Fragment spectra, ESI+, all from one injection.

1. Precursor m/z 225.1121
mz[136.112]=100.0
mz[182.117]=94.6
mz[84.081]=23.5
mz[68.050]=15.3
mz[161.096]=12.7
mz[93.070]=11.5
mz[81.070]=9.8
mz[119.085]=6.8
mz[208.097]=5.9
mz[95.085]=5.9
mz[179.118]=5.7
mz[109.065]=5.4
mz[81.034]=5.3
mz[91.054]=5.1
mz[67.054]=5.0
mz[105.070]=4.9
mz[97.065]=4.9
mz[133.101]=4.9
Losses from the precursor: CH2O2 + H2O to 161.096, C5H8O4 to 93.070. Low-mass fragments fit 119.085 C9H11+, 109.065 C7H9O+, 95.085 C7H11+, 93.070 C7H9+, 91.054 C7H7+, 84.081 C5H10N+, 81.070 C6H9+, 81.034 C5H5O+, 68.050 C4H6N+, 67.054 C5H7+. Possible markers: 84.081 (lysine or pipecolate immonium). tR 3.1 min.

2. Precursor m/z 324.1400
mz[211.094]=100.0 [C9H16NaO4+ (loss of C5H7NO2)]
mz[324.141]=31.5 [C14H23NNaO6+ precursor]
mz[136.037]=27.9 [C5H7NNaO2+ (loss of C9H16O4)]
mz[147.117]=10.9 [C11H15+ (loss of C3H8NNaO6)]
mz[133.101]=10.3 [C10H13+ (loss of C4H10NNaO6)]
mz[109.101]=9.3 [C8H13+]
mz[107.085]=9.1 [C8H11+]
mz[81.070]=7.9 [C6H9+]
mz[307.151]=7.8
mz[84.081]=7.7 [C5H10N+]
mz[292.178]=7.5
mz[306.170]=6.5
mz[306.205]=4.4
mz[105.070]=4.3 [C8H9+]
mz[121.101]=4.3 [C9H13+]
mz[164.071]=3.8
mz[151.112]=3.8
mz[95.085]=3.8
Best ion formula, uncertain: C14H23NNaO6+. (p = 0.59). tR 3.1 min.

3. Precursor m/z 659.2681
mz[335.136]=100.0
mz[163.060]=65.9
mz[615.279]=53.0 [C32H40N4NaO7+ (loss of CO2)]
mz[329.147]=30.3 [C16H22N2NaO4+]
mz[474.202]=27.3
mz[335.174]=6.0
mz[162.052]=5.9 [C7H9NNaO2+]
mz[188.068]=5.8 [C9H11NNaO2+]
mz[309.119]=5.5
mz[291.147]=5.3 [C17H20N2NaO+]
mz[336.138]=5.2
mz[164.068]=5.2 [C7H11NNaO2+]
mz[333.119]=5.1
mz[475.205]=4.9
mz[355.167]=4.8 [C23H24NaO2+]
mz[317.124]=4.5
mz[283.106]=4.2 [C14H16N2NaO3+]
mz[594.818]=3.3
Best ion formula, uncertain: C33H40N4NaO9+. (p = 0.74). tR 3.1 min.

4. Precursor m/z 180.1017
mz[180.102]=100.0 [C10H14NO2+ precursor]
mz[56.965]=27.0
mz[138.091]=16.0 [C8H12NO+ (loss of C2H2O)]
mz[120.081]=14.7 [C8H10N+ (loss of C2H4O2)]
mz[121.101]=10.1 [C9H13+ (loss of CHNO2)]
mz[97.991]=8.2
mz[121.088]=8.1 [C8H11N+•]
mz[116.002]=6.8
mz[119.085]=5.8 [C9H11+ (loss of CH3NO2)]
mz[162.091]=5.7 [C10H12NO+ (loss of H2O)]
mz[136.112]=4.8 [C9H14N+ (loss of CO2)]
mz[133.101]=2.2
mz[140.068]=2.2
mz[93.070]=2.2 [C7H9+ (loss of C3H5NO2)]
mz[116.972]=2.1
mz[135.080]=1.9 [C9H11O+ (loss of CH3NO)]
mz[81.070]=1.9 [C6H9+ (loss of C4H5NO2)]
mz[107.085]=1.9 [C8H11+ (loss of C2H3NO2)]
Composition C10H14NO2+; not identified further. (p = 0.99). tR 3.1 min.

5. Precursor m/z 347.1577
mz[347.156]=100.0 [C16H24N2NaO5+ precursor]
mz[254.186]=46.3
mz[204.063]=37.8 [C9H11NNaO3+ (loss of C7H13NO2)]
mz[136.062]=14.2
mz[84.081]=9.2 [C5H10N+]
mz[100.112]=8.2 [C6H14N+]
mz[87.044]=7.8 [C4H7O2+]
mz[255.189]=7.5
mz[70.065]=5.4 [C4H8N+]
mz[107.049]=5.0 [C7H7O+]
mz[329.112]=4.7
mz[288.123]=4.5 [C16H18NO4+ (loss of H6NNaO)]
mz[329.175]=4.4
mz[147.080]=4.4 [C10H11O+]
mz[93.069]=4.2 [C7H9+]
mz[211.146]=4.2
mz[67.055]=4.1
mz[317.781]=4.1
Composition C16H24N2NaO5+; not identified further. Another ion of the same compound would help confirm this. (p = 0.91). tR 3.1 min.

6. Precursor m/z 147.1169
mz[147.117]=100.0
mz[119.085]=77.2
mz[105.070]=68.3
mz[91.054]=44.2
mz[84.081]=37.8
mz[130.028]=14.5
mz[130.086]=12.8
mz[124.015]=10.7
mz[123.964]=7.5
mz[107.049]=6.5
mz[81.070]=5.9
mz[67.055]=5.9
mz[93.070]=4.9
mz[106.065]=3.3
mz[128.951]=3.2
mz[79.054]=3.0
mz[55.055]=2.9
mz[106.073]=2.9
Losses from the precursor: C2H4 to 119.085, C3H6 to 105.070, C4H8 to 91.054. Low-mass fragments fit 119.085 C9H11+, 105.070 C8H9+, 93.070 C7H9+, 91.054 C7H7+, 81.070 C6H9+, 67.055 C5H7+. Possible markers: 91.054 (benzyl or tropylium). tR 3.2 min.

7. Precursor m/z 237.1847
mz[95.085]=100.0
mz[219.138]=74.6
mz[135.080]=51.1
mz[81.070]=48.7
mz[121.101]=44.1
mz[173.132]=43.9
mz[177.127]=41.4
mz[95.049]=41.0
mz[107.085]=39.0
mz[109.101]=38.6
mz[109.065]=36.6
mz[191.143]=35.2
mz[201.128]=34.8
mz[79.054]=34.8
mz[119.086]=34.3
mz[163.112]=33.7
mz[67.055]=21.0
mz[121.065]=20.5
Losses from the precursor: C2H6O to 191.143. Low-mass fragments fit 163.112 C11H15O+, 135.080 C9H11O+, 121.101 C9H13+, 121.065 C8H9O+, 119.086 C9H11+, 109.101 C8H13+, 109.065 C7H9O+, 107.085 C8H11+, 95.085 C7H11+, 95.049 C6H7O+, 81.070 C6H9+, 79.054 C6H7+, 67.055 C5H7+. tR 3.2 min.

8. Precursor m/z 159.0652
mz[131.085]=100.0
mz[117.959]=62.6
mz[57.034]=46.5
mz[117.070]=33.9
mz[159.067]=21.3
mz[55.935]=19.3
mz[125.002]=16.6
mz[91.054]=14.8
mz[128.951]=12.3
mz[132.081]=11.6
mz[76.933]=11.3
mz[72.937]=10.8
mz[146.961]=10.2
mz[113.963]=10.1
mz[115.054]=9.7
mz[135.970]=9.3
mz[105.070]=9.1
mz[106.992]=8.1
Best ion formula, uncertain: C7H11O4+. A better scan would help confirm this. tR 3.2 min.

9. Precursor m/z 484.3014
mz[484.302]=100.0 [C24H42N3O7+ precursor]
mz[110.071]=78.5 [C5H8N3+]
mz[156.077]=55.4 [C6H10N3O2+]
mz[354.200]=10.7 [C17H28N3O5+ (loss of C7H14O2)]
mz[84.081]=7.2 [C5H10N+]
mz[112.087]=6.0 [C5H10N3+]
mz[282.181]=5.6 [C14H24N3O3+]
mz[438.295]=5.6 [C23H40N3O5+ (loss of CH2O2)]
mz[95.060]=4.5 [C5H7N2+]
mz[83.060]=4.4 [C4H7N2+]
mz[466.291]=4.0 [C24H40N3O6+ (loss of H2O)]
mz[208.127]=3.8
mz[236.175]=3.4 [C13H22N3O+]
mz[109.101]=3.3 [C8H13+]
mz[86.097]=3.2 [C5H12N+]
mz[70.065]=3.0
mz[60.087]=2.6
mz[67.055]=2.6
Best ion formula, uncertain: C24H42N3O7+. (p = 0.62). tR 3.2 min.

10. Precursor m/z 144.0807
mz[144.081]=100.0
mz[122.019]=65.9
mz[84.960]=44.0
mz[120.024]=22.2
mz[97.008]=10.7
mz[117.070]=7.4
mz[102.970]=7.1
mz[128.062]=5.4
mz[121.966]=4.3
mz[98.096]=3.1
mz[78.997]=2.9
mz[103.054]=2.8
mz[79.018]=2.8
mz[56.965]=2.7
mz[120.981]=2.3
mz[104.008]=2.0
Composition C10H10N+; not identified further. Another ion of the same compound would help confirm this. Much of the strong signal is not assigned to this ion. tR 3.2 min.

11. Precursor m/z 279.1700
mz[86.096]=100.0 [C5H12N+ (loss of C10H11NO3)]
mz[84.081]=28.9 [C5H10N+ (loss of C10H13NO3)]
mz[218.190]=25.7
mz[148.112]=11.6 [C10H14N+ (loss of C5H9NO3)]
mz[120.081]=10.8 [C8H10N+ (loss of C7H13NO3)]
mz[69.070]=10.7 [C5H9+]
mz[150.128]=9.3 [C10H16N+ (loss of C5H7NO3)]
mz[234.185]=8.9
mz[130.086]=8.8 [C6H12NO2+ (loss of C9H11NO)]
mz[209.128]=8.5 [C11H17N2O2+ (loss of C4H6O)]
mz[166.086]=4.9 [C9H12NO2+ (loss of C6H11NO)]
mz[216.175]=4.8
mz[123.044]=4.6 [C7H7O2+ (loss of C8H16N2O)]
mz[204.044]=4.1
mz[134.096]=4.0
mz[67.054]=3.7
mz[80.049]=3.3
mz[79.054]=3.0
[M+H]+ of C15H22N2O3; a weak lead is H-Ile-Phe, CCC(C)C(N)C(=O)NC(Cc1ccccc1)C(=O)O or something close to it. Class: Carboxylic acids and derivatives. (p = 0.52). tR 3.2 min.
Ranked candidates for C15H22N2O3 [M+H]+: H-Ile-Phe, CCC(C)C(N)C(=O)NC(Cc1ccccc1)C(=O)O: 0.15; H-Leu-Phe-OH, CC(C)CC(N)C(=O)NC(Cc1ccccc1)C(=O)O: 0.04; other: 0.81

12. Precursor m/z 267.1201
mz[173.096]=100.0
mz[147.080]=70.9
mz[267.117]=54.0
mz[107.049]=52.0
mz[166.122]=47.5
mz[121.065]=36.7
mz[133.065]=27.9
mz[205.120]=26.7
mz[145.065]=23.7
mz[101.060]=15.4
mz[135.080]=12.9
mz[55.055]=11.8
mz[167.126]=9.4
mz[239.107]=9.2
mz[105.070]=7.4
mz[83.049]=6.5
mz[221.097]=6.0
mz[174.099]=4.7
Low-mass fragments fit 105.070 C8H9+, 101.060 C5H9O2+, 83.049 C5H7O+, 55.055 C4H7+. tR 3.2 min.

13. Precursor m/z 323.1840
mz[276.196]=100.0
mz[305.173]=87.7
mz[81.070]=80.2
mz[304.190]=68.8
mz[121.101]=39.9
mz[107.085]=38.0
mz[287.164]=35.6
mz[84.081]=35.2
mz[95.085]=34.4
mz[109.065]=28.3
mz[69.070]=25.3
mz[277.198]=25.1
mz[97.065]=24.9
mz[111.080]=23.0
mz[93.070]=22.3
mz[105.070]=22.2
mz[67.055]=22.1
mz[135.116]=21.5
Losses from the precursor: H2O to 305.173, 2 H2O to 287.164. Low-mass fragments fit 135.116 C10H15+, 121.101 C9H13+, 111.080 C7H11O+, 109.065 C7H9O+, 107.085 C8H11+, 105.070 C8H9+, 97.065 C6H9O+, 95.085 C7H11+, 93.070 C7H9+, 84.081 C5H10N+, 81.070 C6H9+, 69.070 C5H9+, 67.055 C5H7+. Possible markers: 84.081 (lysine or pipecolate immonium). tR 3.2 min.

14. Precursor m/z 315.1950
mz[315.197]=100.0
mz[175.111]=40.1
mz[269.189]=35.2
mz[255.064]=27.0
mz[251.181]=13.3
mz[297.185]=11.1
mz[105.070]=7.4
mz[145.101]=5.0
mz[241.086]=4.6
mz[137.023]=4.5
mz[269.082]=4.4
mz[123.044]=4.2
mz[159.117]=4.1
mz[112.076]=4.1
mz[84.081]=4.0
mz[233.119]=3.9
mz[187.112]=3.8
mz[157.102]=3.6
Losses from the precursor: H2O to 297.185, CH2O2 to 269.189. Low-mass fragments fit 159.117 C12H15+, 145.101 C11H13+, 123.044 C7H7O2+, 112.076 C6H10NO+, 105.070 C8H9+, 84.081 C5H10N+. tR 3.2 min.

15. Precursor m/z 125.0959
mz[125.096]=100.0 [C8H13O+ precursor]
mz[55.055]=73.3 [C4H7+ (loss of C4H6O)]
mz[84.960]=70.4
mz[81.070]=40.8 [C6H9+ (loss of C2H4O)]
mz[97.101]=39.2 [C7H13+ (loss of CO)]
mz[79.054]=23.5 [C6H7+ (loss of C2H6O)]
mz[107.085]=20.6 [C8H11+ (loss of H2O)]
mz[69.070]=18.9 [C5H9+ (loss of C3H4O)]
mz[67.054]=14.7 [C5H7+ (loss of C3H6O)]
mz[55.018]=13.2 [C3H3O+ (loss of C5H10)]
mz[102.970]=12.4
mz[83.049]=11.9 [C5H7O+ (loss of C3H6)]
mz[83.086]=9.0 [C6H11+ (loss of C2H2O)]
mz[69.034]=6.6 [C4H5O+ (loss of C4H8)]
mz[56.965]=4.9
mz[71.952]=4.1
mz[120.981]=3.6
mz[57.034]=3.3 [C3H5O+ (loss of C5H8)]
Likely formula C8H12O ([M+H]+, ion C8H13O+). (p = 0.79). tR 3.3 min.

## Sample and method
Source: Mus musculus
Mass spectrometer: Q Exactive
Study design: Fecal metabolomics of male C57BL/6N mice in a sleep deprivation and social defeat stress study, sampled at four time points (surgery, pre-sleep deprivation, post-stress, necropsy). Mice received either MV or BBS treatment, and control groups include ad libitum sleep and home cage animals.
Run details: time: surgery; treatment: MV; latitude and longitude as deposited: 42.06 N, 87.67 W; strain: C57BL/6N; sleep: ad libitum; method: C18 reverse phase, positive mode, Q Exactive; material: stool; extract: methanol-water (1:1)
Dataset: ONR Primary - Stool
Accession: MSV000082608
